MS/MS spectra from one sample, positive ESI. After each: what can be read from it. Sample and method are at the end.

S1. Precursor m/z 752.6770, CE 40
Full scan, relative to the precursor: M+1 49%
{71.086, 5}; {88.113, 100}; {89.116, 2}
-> Best ion formula, uncertain: C46H90NO6+. Estimated probability 0.79. Retention time: 14.2 min.
Annotated peaks: 71.086 = C5H11+

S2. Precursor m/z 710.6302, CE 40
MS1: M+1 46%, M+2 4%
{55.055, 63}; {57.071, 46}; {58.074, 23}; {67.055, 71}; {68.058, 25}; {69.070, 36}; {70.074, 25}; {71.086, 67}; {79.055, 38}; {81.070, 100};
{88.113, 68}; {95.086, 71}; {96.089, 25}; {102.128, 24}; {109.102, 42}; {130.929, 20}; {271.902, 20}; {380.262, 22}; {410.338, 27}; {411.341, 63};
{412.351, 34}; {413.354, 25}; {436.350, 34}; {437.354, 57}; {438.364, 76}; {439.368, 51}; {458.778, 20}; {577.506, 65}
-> Best ion formula, uncertain: C43H84NO6+. Estimated probability 0.58. Retention time: 14.2 min.
Annotated peaks: 55.055 = C4H7+ | 57.071 = C4H9+ | 67.055 = C5H7+ | 69.070 = C5H9+ | 71.086 = C5H11+ | 79.055 = C6H7+ | 81.070 = C6H9+ | 95.086 = C7H11+ | 109.102 = C8H13+ | 437.354 = C26H47NO4+• | 577.506 = C36H67NO4+•

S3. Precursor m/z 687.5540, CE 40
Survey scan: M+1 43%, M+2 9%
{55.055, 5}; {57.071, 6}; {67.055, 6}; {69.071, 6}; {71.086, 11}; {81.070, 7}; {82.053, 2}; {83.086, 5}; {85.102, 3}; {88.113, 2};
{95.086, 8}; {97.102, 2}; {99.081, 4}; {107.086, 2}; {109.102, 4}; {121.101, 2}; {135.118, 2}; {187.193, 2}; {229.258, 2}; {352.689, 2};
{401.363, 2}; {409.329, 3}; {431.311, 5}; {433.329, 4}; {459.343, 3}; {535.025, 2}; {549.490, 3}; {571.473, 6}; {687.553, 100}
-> Best ion formula, uncertain: C41H76NaO6+. Retention time: 14.2 min.
Annotated peaks: 55.055 = C4H7+ | 57.071 = C4H9+ | 67.055 = C5H7+ | 69.071 = C5H9+ | 71.086 = C5H11+ | 81.070 = C6H9+ | 83.086 = C6H11+ | 85.102 = C6H13+ | 95.086 = C7H11+ | 97.102 = C7H13+ | 99.081 = C6H11O+ | 107.086 = C8H11+ | 109.102 = C8H13+ | 121.101 = C9H13+ | 135.118 = C10H15+ | 401.363 = C24H49O4+ | 409.329 = C23H46NaO4+ | 433.329 = C25H46NaO4+ | 571.473 = C35H64NaO4+ | 687.553 = C41H76NaO6+ precursor

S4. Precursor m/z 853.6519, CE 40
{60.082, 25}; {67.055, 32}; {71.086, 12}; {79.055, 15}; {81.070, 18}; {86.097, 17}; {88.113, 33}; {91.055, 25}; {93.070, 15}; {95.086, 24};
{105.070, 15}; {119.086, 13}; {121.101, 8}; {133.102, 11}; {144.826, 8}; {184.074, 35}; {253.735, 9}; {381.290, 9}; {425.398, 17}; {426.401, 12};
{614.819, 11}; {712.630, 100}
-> Composition C49H91NO8P+; not identified further. Likely class: Glycerophospholipids. What was isolated is the M+1 isotope of that ion. Estimated probability 0.95. The spectrum may be mixed. Retention time: 14.3 min.

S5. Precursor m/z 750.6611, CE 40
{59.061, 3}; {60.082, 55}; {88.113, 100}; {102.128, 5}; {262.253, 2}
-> Best ion formula, uncertain: C46H88NO6+. Estimated probability 0.60. The spectrum may be mixed. Retention time: 14.3 min.

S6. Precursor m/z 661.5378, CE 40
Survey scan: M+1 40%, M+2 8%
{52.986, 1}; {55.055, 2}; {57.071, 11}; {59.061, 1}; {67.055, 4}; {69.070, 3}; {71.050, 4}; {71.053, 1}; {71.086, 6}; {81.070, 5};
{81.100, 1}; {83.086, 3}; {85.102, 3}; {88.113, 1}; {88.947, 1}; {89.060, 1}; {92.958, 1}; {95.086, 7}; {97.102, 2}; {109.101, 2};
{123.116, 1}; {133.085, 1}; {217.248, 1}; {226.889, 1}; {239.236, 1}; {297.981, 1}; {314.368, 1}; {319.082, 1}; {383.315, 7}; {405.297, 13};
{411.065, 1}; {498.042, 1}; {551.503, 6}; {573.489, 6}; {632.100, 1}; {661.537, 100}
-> C39H74NaO6+; most likely C39H74O6 as [M+Na]+. No structure assigned. Likely class: Glycerolipids. Estimated probability 0.97. Retention time: 14.3 min.
Annotated peaks: 55.055 = C4H7+ | 57.071 = C4H9+ | 67.055 = C5H7+ | 69.070 = C5H9+ | 71.050 = C4H7O+ | 71.086 = C5H11+ | 81.070 = C6H9+ | 83.086 = C6H11+ | 85.102 = C6H13+ | 95.086 = C7H11+ | 97.102 = C7H13+ | 109.101 = C8H13+ | 123.116 = C9H15+ | 405.297 = C23H42NaO4+ | 661.537 = C39H74NaO6+ precursor

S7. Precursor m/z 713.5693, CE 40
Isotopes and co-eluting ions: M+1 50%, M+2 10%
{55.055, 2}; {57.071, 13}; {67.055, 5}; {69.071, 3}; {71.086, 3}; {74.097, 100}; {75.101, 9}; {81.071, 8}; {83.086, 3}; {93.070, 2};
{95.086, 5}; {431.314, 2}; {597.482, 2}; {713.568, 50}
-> Composition C43H78NaO6+; not identified further. Another ion of the same compound would help confirm this. Much of the strong signal is not assigned to this ion. Retention time: 14.3 min.

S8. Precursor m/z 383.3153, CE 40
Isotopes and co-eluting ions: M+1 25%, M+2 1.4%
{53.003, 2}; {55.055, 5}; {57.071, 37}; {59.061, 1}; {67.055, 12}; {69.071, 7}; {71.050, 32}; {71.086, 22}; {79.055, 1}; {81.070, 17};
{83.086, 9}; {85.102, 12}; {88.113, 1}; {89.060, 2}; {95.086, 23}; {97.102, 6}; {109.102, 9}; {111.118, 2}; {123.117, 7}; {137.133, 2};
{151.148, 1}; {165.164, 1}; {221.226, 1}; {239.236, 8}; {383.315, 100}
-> C23H43O4+; most likely C23H44O5 as [M+H-H2O]+. No structure assigned. Likely class: Glycerolipids. Estimated probability 0.82. Retention time: 14.3 min.
Annotated peaks: 53.003 = C3HO+ | 55.055 = C4H7+ | 57.071 = C4H9+ | 67.055 = C5H7+ | 69.071 = C5H9+ | 71.050 = C4H7O+ | 71.086 = C5H11+ | 81.070 = C6H9+ | 83.086 = C6H11+ | 85.102 = C6H13+ | 95.086 = C7H11+ | 97.102 = C7H13+ | 109.102 = C8H13+ | 111.118 = C8H15+ | 123.117 = C9H15+ | 137.133 = C10H17+ | 383.315 = C23H43O4+ precursor

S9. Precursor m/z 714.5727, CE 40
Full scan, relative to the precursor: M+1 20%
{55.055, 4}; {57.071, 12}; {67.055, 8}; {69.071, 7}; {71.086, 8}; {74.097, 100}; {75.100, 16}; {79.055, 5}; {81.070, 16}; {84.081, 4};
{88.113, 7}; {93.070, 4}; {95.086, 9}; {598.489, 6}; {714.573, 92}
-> Best ion formula, uncertain: C43H78NaO6+. What was isolated is the M+1 isotope of that ion. Retention time: 14.3 min.

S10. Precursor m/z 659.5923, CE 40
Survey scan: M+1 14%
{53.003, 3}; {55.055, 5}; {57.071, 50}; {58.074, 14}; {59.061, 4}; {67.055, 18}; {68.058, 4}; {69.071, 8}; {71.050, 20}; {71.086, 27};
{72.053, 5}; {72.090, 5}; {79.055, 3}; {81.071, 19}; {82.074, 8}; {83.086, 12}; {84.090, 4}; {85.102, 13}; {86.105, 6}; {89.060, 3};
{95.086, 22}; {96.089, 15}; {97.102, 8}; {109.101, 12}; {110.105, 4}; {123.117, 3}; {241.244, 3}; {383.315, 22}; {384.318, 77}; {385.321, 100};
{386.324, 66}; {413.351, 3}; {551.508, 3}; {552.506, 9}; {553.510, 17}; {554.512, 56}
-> Fragments with one fitting formula: 109.101 C8H13+, 97.102 C7H13+, 95.086 C7H11+, 85.102 C6H13+, 83.086 C6H11+, 81.071 C6H9+, 71.086 C5H11+, 71.050 C4H7O+, 69.071 C5H9+, 67.055 C5H7+, 57.071 C4H9+, 55.055 C4H7+. Retention time: 14.3 min.

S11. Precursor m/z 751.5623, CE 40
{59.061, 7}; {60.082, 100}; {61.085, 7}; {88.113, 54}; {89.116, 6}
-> Fragments with one fitting formula: 88.113 C5H14N+, 60.082 C3H10N+, 59.061 C2H7N2+. The spectrum may be mixed. Retention time: 14.3 min.

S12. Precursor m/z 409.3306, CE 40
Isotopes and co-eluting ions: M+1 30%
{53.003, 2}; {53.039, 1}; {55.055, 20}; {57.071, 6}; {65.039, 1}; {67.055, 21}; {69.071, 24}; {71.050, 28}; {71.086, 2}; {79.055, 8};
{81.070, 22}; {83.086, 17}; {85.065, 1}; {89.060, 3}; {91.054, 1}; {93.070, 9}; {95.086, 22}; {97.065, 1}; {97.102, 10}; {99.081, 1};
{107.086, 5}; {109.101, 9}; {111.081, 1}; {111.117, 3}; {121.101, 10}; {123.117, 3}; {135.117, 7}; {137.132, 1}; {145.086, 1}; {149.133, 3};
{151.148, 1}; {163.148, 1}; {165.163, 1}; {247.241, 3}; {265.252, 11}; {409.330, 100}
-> Composition C25H45O4+; not identified further. Estimated probability 0.98. Retention time: 14.3 min.
Annotated peaks: 53.003 = C3HO+ | 55.055 = C4H7+ | 57.071 = C4H9+ | 67.055 = C5H7+ | 69.071 = C5H9+ | 71.050 = C4H7O+ | 71.086 = C5H11+ | 79.055 = C6H7+ | 81.070 = C6H9+ | 83.086 = C6H11+ | 93.070 = C7H9+ | 95.086 = C7H11+ | 97.065 = C6H9O+ | 97.102 = C7H13+ | 107.086 = C8H11+ | 109.101 = C8H13+ | 111.081 = C7H11O+ | 111.117 = C8H15+ | 121.101 = C9H13+ | 123.117 = C9H15+ | 135.117 = C10H15+ | 137.132 = C10H17+ | 149.133 = C11H17+ | 151.148 = C11H19+ | 247.241 = C18H31+ | 265.252 = C18H33O+ | 409.330 = C25H45O4+ precursor

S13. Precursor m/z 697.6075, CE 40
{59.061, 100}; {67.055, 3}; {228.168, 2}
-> Best ion formula, uncertain: C41H81N2O6+. Another ion of the same compound would help confirm this. Estimated probability 0.53. Retention time: 14.3 min.
Annotated peaks: 59.061 = C2H7N2+

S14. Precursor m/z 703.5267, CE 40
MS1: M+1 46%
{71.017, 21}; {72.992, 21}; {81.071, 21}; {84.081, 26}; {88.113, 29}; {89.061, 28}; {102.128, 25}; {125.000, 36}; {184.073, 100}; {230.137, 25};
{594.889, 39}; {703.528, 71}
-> Fragments with one fitting formula: 102.128 C6H16N+, 89.061 C4H9O2+, 88.113 C5H14N+, 84.081 C5H10N+, 81.071 C6H9+, 72.992 C2HO3+. Retention time: 14.3 min.

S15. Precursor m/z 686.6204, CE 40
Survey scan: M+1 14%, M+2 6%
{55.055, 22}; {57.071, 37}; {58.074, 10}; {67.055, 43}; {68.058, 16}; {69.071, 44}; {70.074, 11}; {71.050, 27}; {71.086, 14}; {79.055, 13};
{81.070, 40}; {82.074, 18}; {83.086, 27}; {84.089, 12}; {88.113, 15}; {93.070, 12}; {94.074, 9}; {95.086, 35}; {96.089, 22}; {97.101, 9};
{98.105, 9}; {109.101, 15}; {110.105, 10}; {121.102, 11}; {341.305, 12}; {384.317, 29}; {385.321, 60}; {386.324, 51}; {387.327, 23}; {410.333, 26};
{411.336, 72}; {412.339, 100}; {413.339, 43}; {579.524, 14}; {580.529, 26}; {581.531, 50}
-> Fragments with one fitting formula: 121.102 C9H13+, 109.101 C8H13+, 97.101 C7H13+, 95.086 C7H11+, 93.070 C7H9+, 88.113 C5H14N+, 83.086 C6H11+, 81.070 C6H9+, 79.055 C6H7+, 71.086 C5H11+, 71.050 C4H7O+, 69.071 C5H9+, 67.055 C5H7+, 57.071 C4H9+, 55.055 C4H7+. Retention time: 14.3 min.

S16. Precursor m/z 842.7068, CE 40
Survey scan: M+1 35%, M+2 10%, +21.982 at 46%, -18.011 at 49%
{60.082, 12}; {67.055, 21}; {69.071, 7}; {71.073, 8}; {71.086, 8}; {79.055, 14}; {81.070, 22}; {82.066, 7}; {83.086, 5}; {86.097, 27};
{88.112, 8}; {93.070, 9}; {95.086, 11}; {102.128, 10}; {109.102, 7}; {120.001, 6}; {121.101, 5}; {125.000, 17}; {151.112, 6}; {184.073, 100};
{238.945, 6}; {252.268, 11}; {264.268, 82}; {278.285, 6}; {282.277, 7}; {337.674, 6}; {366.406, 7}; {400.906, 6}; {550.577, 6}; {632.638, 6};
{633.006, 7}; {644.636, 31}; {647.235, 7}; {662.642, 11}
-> Fragments with one fitting formula: 121.101 C9H13+, 109.102 C8H13+, 102.128 C6H16N+, 95.086 C7H11+, 93.070 C7H9+, 88.112 C5H14N+, 86.097 C5H12N+, 83.086 C6H11+, 82.066 C5H8N+, 81.070 C6H9+, 79.055 C6H7+, 71.086 C5H11+, 69.071 C5H9+, 67.055 C5H7+, 60.082 C3H10N+. Retention time: 14.3 min.

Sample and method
Organism: Mus musculus
MS platform: Thermo Q Exactive Plus Orbitrap
Sample metadata: treatment: sham surgery (control); material: heart; method: positive ion mode, reversed phase C18; genotype: Fgf21 floxed control (wild type); time: 2 weeks post-surgery; sample source: Heart
Project: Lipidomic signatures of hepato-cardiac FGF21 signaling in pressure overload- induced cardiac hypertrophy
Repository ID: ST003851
